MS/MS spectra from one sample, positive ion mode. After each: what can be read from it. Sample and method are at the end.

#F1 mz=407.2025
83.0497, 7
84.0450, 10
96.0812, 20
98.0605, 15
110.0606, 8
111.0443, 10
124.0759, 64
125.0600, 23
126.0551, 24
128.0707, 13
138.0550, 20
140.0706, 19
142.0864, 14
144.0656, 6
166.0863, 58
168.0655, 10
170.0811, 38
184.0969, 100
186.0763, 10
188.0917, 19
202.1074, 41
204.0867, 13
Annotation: C17H31N2O9+; most likely C17H30N2O9 as [M+H]+. No structure assigned. Retention time: 0.9 min.
Peak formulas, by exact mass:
83.0497 = C5H7O+
84.0450 = C4H6NO+
96.0812 = C6H10N+
98.0605 = C5H8NO+
110.0606 = C6H8NO+
111.0443 = C6H7O2+
124.0759 = C7H10NO+
125.0600 = C7H9O2+
126.0551 = C6H8NO2+
128.0707 = C6H10NO2+
138.0550 = C7H8NO2+
140.0706 = C7H10NO2+
142.0864 = C7H12NO2+
144.0656 = C6H10NO3+
166.0863 = C9H12NO2+
168.0655 = C8H10NO3+
170.0811 = C8H12NO3+
184.0969 = C9H14NO3+
186.0763 = C8H12NO4+
188.0917 = C8H14NO4+
202.1074 = C9H16NO4+
204.0867 = C8H14NO5+

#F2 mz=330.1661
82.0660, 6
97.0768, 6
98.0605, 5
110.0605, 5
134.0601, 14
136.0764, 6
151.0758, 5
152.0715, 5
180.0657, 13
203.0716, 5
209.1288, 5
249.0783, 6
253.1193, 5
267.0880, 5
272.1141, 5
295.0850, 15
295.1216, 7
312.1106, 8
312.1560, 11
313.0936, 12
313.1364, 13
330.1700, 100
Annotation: Precursor loses H2O to 312.1560. By mass alone: 152.0715 C8H10NO2+, 151.0758 C9H11O2+, 136.0764 C8H10NO+, 110.0605 C6H8NO+, 98.0605 C5H8NO+. Possible markers: 136.0764 (tyrosine immonium). Retention time: 0.9 min.

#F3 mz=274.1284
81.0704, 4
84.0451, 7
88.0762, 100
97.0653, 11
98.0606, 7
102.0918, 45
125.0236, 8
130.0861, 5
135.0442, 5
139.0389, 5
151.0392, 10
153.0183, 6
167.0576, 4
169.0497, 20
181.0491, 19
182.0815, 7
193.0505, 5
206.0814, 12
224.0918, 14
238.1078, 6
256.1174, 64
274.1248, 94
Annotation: By mass alone: 169.0497 C8H9O4+, 139.0389 C7H7O3+, 125.0236 C6H5O3+, 102.0918 C5H12NO+, 98.0606 C5H8NO+, 97.0653 C6H9O+, 88.0762 C4H10NO+, 84.0451 C4H6NO+. Retention time: 0.9 min.

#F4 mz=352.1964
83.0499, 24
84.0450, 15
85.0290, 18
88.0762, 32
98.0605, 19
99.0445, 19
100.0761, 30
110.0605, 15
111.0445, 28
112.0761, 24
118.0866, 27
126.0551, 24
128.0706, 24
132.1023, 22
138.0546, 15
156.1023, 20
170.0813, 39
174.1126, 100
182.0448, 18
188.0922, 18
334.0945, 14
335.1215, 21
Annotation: Ranked ion formulas (unconfirmed): C15H30NO8+, score 0.87. Assuming C15H30NO8+: fragments: 188.0922 C8H14NO4+, 182.0448 C8H8NO4+, 174.1126 C8H16NO3+, 170.0813 C8H12NO3+, 156.1023 C8H14NO2+, 111.0445 C6H7O2+, 99.0445 C5H7O2+, 85.0290 C4H5O2+, 83.0499 C5H7O+. Retention time: 0.9 min.

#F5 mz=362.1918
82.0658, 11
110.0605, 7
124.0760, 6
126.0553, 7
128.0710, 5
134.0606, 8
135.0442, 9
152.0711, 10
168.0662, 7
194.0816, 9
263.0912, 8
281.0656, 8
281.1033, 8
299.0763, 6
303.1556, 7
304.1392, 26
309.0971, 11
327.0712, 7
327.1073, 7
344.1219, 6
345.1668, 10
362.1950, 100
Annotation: Tentative composition C15H28N3O7+. Retention time: 0.9 min.
Peak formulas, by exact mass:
82.0658 = C5H8N+
110.0605 = C6H8NO+
124.0760 = C7H10NO+
126.0553 = C6H8NO2+
128.0710 = C6H10NO2+
134.0606 = C8H8NO+
135.0442 = C8H7O2+
152.0711 = C8H10NO2+
168.0662 = C8H10NO3+
194.0816 = C10H12NO3+
303.1556 = C13H23N2O6+
304.1392 = C13H22NO7+
345.1668 = C15H25N2O7+
362.1950 = C15H28N3O7+ precursor

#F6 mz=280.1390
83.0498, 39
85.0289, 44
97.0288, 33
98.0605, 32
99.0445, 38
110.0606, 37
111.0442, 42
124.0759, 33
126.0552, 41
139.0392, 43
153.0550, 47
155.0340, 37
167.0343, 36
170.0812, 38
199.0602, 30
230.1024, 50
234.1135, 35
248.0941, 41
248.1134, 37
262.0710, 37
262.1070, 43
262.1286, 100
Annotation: Tentative composition C11H22NO7+. Retention time: 0.9 min.
Candidates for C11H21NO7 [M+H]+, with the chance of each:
COC1OC(C)C(NC(=O)C(O)CCO)C(O)C1O (18%)
COC1C(O)OC(C)C(NC(=O)C(O)CCO)C1O (5%)
CC(C)(C)OC(=O)NC1C(O)OC(CO)C(O)C1O (4%)
something else (73%)
Peak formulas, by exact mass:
83.0498 = C5H7O+
85.0289 = C4H5O2+
97.0288 = C5H5O2+
98.0605 = C5H8NO+
99.0445 = C5H7O2+
110.0606 = C6H8NO+
111.0442 = C6H7O2+
124.0759 = C7H10NO+
126.0552 = C6H8NO2+
139.0392 = C7H7O3+
153.0550 = C8H9O3+
167.0343 = C8H7O4+
170.0812 = C8H12NO3+
199.0602 = C9H11O5+
230.1024 = C10H16NO5+
248.1134 = C10H18NO6+
262.1286 = C11H20NO6+

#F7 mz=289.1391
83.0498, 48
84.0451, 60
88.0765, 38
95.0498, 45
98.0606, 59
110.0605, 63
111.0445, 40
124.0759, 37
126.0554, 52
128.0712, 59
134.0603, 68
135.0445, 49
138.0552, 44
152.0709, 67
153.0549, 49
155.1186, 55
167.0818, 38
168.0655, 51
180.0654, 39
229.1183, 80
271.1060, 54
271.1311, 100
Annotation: Tentative composition C12H21N2O6+. Retention time: 0.9 min.
Peak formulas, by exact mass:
83.0498 = C5H7O+
84.0451 = C4H6NO+
88.0765 = C4H10NO+
95.0498 = C6H7O+
98.0606 = C5H8NO+
110.0605 = C6H8NO+
111.0445 = C6H7O2+
124.0759 = C7H10NO+
126.0554 = C6H8NO2+
128.0712 = C6H10NO2+
134.0603 = C8H8NO+
135.0445 = C8H7O2+
138.0552 = C7H8NO2+
152.0709 = C8H10NO2+
153.0549 = C8H9O3+
155.1186 = C8H15N2O+
167.0818 = C8H11N2O2+
168.0655 = C8H10NO3+
180.0654 = C9H10NO3+
229.1183 = C10H17N2O4+
271.1060 = C12H17NO6+•

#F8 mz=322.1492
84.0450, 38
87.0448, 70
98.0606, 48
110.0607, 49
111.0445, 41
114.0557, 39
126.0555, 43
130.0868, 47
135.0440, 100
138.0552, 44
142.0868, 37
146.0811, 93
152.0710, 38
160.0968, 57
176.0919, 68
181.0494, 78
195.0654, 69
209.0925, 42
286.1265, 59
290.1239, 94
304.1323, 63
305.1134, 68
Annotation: C13H24NO8+; most likely C13H23NO8 as [M+H]+. No structure assigned. Retention time: 1.0 min.
Peak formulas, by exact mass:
84.0450 = C4H6NO+
87.0448 = C4H7O2+
98.0606 = C5H8NO+
110.0607 = C6H8NO+
111.0445 = C6H7O2+
114.0557 = C5H8NO2+
126.0555 = C6H8NO2+
130.0868 = C6H12NO2+
135.0440 = C8H7O2+
138.0552 = C7H8NO2+
142.0868 = C7H12NO2+
146.0811 = C6H12NO3+
152.0710 = C8H10NO2+
160.0968 = C7H14NO3+
176.0919 = C7H14NO4+
195.0654 = C10H11O4+
290.1239 = C12H20NO7+

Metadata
Source given for the study: environmental samples
MS platform: Q Exactive
Preparation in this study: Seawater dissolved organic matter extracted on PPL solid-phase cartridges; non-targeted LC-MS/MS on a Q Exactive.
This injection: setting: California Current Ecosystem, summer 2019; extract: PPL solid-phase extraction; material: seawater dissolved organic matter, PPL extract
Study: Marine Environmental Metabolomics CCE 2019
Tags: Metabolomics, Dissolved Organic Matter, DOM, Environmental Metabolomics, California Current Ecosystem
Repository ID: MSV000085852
